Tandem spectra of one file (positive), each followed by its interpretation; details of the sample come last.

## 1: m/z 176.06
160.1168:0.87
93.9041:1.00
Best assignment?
Likely inorganic or metal-containing ion. A better scan would help confirm this. (p = 0.78). Observed at 16.4 min.

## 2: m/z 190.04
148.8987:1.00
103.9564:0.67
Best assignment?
Likely inorganic or metal-containing ion. A better scan would help confirm this. (p = 0.78). Observed at 16.6 min.

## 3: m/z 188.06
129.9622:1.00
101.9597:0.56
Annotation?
Likely inorganic or metal-containing ion. A better scan would help confirm this. (p = 0.78). Observed at 16.5 min.

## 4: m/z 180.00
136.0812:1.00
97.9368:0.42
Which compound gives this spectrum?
Likely inorganic or metal-containing ion. A better scan would help confirm this. (p = 0.78). Observed at 16.3 min.

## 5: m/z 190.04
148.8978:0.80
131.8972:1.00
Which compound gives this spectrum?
Likely inorganic or metal-containing ion. A better scan would help confirm this. (p = 0.78). Observed at 16.6 min.

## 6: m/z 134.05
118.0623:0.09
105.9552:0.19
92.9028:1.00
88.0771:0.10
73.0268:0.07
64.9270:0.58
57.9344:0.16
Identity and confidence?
Likely inorganic or metal-containing ion. (p = 0.80). Observed at 16.4 min.

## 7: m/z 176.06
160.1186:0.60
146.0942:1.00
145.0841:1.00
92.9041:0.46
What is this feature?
Likely inorganic or metal-containing ion. A better scan would help confirm this. (p = 0.78). Observed at 16.3 min.

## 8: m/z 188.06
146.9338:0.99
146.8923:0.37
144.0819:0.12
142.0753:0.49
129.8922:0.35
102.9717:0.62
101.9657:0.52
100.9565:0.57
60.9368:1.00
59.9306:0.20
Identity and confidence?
Likely inorganic or metal-containing ion. A better scan would help confirm this. (p = 0.78). Observed at 16.3 min.

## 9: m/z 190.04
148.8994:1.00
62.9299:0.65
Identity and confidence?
Likely inorganic or metal-containing ion. A better scan would help confirm this. (p = 0.78). Observed at 16.4 min.

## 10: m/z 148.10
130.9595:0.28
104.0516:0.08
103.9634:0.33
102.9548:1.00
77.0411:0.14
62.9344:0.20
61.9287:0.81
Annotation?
Likely inorganic or metal-containing ion. (p = 0.80). Observed at 16.4 min.

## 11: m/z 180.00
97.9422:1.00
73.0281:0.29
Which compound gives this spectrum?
Likely inorganic or metal-containing ion. A better scan would help confirm this. (p = 0.78). Observed at 16.6 min.

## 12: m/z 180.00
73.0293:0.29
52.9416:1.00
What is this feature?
Likely inorganic or metal-containing ion. A better scan would help confirm this. (p = 0.78). Observed at 16.7 min.

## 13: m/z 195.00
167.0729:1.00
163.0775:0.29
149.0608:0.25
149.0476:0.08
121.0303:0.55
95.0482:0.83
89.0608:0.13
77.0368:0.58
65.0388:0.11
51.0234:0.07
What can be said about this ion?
No formula scored well. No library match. Observed at 16.7 min.

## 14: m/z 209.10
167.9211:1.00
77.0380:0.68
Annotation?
Likely inorganic or metal-containing ion. A better scan would help confirm this. (p = 0.78). Observed at 16.7 min.

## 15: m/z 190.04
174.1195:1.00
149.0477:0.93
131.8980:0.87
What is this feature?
Likely inorganic or metal-containing ion. A better scan would help confirm this. (p = 0.78). Observed at 16.4 min.

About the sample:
Instrument: ABI Sciex 5600 TripleTOF
This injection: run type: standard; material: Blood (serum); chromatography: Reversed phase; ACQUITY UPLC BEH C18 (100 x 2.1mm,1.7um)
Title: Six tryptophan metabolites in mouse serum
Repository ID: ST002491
